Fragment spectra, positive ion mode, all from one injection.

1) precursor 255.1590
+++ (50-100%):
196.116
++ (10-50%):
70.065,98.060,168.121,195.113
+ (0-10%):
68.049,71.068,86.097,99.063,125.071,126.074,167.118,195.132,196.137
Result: By mass alone: 70.065 C4H8N+. No formula scored well. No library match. It comes off at 79 s.

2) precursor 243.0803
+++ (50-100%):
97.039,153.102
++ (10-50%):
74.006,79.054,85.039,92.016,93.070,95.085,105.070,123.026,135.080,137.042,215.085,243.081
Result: Neutral losses: CO to 215.085. Ranked ion formulas (unconfirmed): C10H15N2O3S+ 0.83. The first would be C10H14N2O3S as [M+H]+. Assuming C10H15N2O3S+: main product ions: 153.102 C8H13N2O+, 97.039 C4H5N2O+, 95.085 C7H11+. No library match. It comes off at 91 s.

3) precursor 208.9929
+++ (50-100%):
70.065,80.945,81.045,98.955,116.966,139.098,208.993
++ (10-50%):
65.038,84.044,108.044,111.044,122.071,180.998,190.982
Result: Neutral losses: H2O to 190.982, CO to 180.998. No formula scored well. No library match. It comes off at 104 s.

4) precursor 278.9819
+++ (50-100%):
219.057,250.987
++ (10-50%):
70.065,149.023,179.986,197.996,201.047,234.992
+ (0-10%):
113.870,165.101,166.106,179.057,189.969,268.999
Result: Neutral losses: CO to 250.987, CO2 to 234.992. By mass alone: 70.065 C4H8N+. Possible markers: 70.065 (proline immonium). No formula scored well. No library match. It comes off at 99 s.

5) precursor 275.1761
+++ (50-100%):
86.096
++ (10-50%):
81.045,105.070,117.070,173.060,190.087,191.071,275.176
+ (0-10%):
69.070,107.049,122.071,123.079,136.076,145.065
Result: Ranked ion formulas (unconfirmed): C16H23N2O2+ 0.66. The first would be C16H22N2O2 as [M+H]+. Assuming C16H23N2O2+: peaks explained: 190.087 C11H12NO2+, 117.070 C9H9+, 86.096 C5H12N+. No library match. It comes off at 105 s.

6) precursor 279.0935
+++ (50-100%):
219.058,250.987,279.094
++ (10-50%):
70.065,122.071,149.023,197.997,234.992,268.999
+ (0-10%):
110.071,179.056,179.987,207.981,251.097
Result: By mass alone: 70.065 C4H8N+. Possible markers: 70.065 (proline immonium). No formula scored well. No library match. It comes off at 98 s.

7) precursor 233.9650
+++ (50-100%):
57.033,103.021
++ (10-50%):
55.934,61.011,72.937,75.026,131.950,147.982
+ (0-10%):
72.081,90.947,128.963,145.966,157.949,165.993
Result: No formula scored well. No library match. It comes off at 81 s.

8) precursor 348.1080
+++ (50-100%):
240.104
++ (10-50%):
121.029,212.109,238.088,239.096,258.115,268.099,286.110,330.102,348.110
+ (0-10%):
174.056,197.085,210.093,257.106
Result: No formula scored well. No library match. It comes off at 83 s.

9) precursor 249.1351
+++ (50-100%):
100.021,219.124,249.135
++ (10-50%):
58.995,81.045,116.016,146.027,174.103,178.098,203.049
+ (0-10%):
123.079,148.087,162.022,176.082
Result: Neutral losses: CH2O to 219.124, C2H5NO2 to 174.103. Best ion formula, uncertain: C12H17N4O2+. This scan alone may not settle the call. Confidence 0.77. It comes off at 81 s.

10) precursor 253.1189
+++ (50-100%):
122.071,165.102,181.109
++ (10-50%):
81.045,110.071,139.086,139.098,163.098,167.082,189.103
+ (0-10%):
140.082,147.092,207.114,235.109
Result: Neutral losses: CH2O2 + H2O to 189.103. Best ion formula, uncertain: C12H17N2O4+. Confidence 0.63. It comes off at 92 s.

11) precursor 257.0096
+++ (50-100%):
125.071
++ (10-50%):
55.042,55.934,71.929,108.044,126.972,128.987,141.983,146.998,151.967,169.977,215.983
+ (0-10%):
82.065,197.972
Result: No formula scored well. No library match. It comes off at 76 s.

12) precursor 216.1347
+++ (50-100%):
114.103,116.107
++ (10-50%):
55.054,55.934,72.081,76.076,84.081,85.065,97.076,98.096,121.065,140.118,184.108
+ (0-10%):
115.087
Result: Neutral losses: CH4O to 184.108. Best ion formula, uncertain: C9H18N3O3+. This spectrum alone may not be enough to confirm it. Confidence 0.75. It comes off at 98 s.

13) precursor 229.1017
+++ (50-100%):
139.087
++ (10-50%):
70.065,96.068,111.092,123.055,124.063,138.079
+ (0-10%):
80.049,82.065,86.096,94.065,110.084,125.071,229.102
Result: By mass alone: 139.087 C7H11N2O+, 123.055 C6H7N2O+, 111.092 C6H11N2+, 94.065 C6H8N+, 70.065 C4H8N+. Possible markers: 70.065 (proline immonium). No formula scored well. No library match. It comes off at 79 s.

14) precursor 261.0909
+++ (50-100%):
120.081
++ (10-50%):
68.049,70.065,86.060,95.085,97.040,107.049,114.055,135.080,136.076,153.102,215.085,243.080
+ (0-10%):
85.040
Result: Neutral losses: H2O to 243.080, CH2O2 to 215.085. Tentatively Biotin sulfoxide, O=C(O)CCCCC1C2NC(=O)NC2C[S+]1[O-] or a related isomer (C10H16N2O4S, [M+H]+). Class: Biotin and derivatives. Confidence 0.50. It comes off at 91 s.
Candidates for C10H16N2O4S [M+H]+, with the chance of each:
  0.42 Biotin sulfoxide, O=C(O)CCCCC1C2NC(=O)NC2C[S+]1[O-]
  0.04 O=C(O)CCCCC1SC(O)C2NC(=O)NC12
  0.04 O=C(O)CCCCC1SCC2NC(=O)NC21O
  0.50 none of these

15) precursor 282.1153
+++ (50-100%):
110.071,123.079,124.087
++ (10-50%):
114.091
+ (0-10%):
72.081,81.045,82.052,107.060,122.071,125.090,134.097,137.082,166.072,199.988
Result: By mass alone: 137.082 C6H9N4+, 124.087 C6H10N3+, 114.091 C6H12NO+, 110.071 C5H8N3+, 72.081 C4H10N+. Possible markers: 110.071 (histidine immonium). No formula scored well. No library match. It comes off at 76 s.

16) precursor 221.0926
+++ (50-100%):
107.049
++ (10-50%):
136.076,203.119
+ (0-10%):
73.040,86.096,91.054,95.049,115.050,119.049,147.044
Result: Fragment formulas: 136.076 C8H10NO+, 115.050 C4H7N2O2+, 107.049 C7H7O+. Tentatively O=C1CNC(=O)C(Cc2ccc(O)cc2)N1 or a related isomer (C11H12N2O3, [M+H]+). Class: Carboxylic acids and derivatives. Confidence 0.70. It comes off at 103 s.
Candidates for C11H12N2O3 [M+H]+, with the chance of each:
  0.70 O=C1CNC(=O)C(Cc2ccc(O)cc2)N1
  0.03 5-[(4-hydroxyphenyl)methyl]-1,3-diazinane-2,4-dione, O=C1NCC(Cc2ccc(O)cc2)C(=O)N1
  0.27 none of these

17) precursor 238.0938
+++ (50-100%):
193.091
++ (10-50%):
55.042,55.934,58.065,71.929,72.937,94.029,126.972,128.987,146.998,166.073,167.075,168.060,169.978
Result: Ion formula C9H12N5O3+; adduct and structure open. This scan alone may not settle the call. Some main peaks are unassigned, so the spectrum may be mixed. It comes off at 76 s.

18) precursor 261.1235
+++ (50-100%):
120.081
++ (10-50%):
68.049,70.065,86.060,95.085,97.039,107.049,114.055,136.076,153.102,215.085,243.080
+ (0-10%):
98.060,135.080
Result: C14H17N2O3+; most likely C14H16N2O3 as [M+H]+. No structure assigned. Class: Carboxylic acids and derivatives. Confidence 0.87. It comes off at 92 s.
Candidates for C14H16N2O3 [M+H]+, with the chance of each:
  0.30 cyclo(Phe-4-Hyp), O=C1C(Cc2ccccc2)N=C(O)C2CC(O)CN12
  0.27 cyclo(tyrosyl-prolyl), O=C1NC(Cc2ccc(O)cc2)C(=O)N2CCCC12
  0.09 cyclo(-L-Phe-D-6-Hyp), O=C1C(Cc2ccccc2)N=C(O)C2(O)CCCN12
  0.03 O=C1NC(Cc2ccccc2)C(=O)N2CCC(O)C12
  0.31 none of these

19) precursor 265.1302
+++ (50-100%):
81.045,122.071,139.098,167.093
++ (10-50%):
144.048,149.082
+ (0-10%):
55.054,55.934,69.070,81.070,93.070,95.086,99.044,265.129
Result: C12H17N4O3+; most likely C12H16N4O3 as [M+H]+. No structure assigned. Confidence 0.70. It comes off at 88 s.

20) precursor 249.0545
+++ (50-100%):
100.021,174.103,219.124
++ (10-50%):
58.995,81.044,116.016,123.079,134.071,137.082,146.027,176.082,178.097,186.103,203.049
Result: Neutral losses: CH2O2 to 203.049. Ion formula C8H13N2O5S+; adduct and structure open. This scan alone may not settle the call. It comes off at 81 s.

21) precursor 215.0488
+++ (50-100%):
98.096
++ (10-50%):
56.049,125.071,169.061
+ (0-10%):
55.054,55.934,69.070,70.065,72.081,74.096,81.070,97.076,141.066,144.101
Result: Best ion formula, uncertain: C8H11N2O3S+. This scan alone may not settle the call. Some main peaks are unassigned, so the spectrum may be mixed. It comes off at 101 s.

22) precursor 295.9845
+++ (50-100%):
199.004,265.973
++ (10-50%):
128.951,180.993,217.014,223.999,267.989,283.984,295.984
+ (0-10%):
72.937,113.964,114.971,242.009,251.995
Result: Reads as iron adduct ion (FeC8H8N4O5+). Confidence 0.80. It comes off at 100 s.

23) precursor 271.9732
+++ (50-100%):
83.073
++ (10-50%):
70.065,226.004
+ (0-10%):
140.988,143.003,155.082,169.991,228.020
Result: By mass alone: 70.065 C4H8N+. Possible markers: 70.065 (proline immonium). No formula scored well. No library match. It comes off at 79 s.

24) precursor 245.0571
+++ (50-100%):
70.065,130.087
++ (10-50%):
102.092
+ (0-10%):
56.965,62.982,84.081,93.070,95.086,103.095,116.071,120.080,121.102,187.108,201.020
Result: By mass alone: 95.086 C7H11+. No formula scored well. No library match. It comes off at 77 s.

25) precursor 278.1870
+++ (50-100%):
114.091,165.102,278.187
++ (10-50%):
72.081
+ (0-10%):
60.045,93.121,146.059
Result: Best ion formula, uncertain: C15H24N3O2+. Confidence 0.61. It comes off at 100 s.

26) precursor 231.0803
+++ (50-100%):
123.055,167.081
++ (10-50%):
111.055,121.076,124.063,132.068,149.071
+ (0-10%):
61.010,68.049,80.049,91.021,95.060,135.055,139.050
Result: Main product ions: 167.081 C8H11N2O2+, 123.055 C6H7N2O+. Best ion formula, uncertain: C9H15N2O3S+. Confidence 0.51. It comes off at 88 s.

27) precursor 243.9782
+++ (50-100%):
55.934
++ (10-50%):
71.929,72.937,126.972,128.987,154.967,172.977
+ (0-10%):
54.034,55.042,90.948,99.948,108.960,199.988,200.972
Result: Likely inorganic or metal-containing ion. Confidence 0.80. It comes off at 78 s.

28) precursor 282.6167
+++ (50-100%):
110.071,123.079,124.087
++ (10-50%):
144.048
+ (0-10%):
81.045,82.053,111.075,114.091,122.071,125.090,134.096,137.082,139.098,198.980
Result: By mass alone: 81.045 C4H5N2+. No formula scored well. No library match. It comes off at 76 s.

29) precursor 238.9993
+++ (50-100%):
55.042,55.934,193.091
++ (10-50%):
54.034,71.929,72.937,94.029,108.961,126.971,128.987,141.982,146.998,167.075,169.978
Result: No formula scored well. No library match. It comes off at 77 s.

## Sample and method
Sample origin: Escherichia coli
Acquired on: Orbitrap ID-X
Run details: extract: butanol; method: Orbitrap ID-X LC-MS/MS
Title: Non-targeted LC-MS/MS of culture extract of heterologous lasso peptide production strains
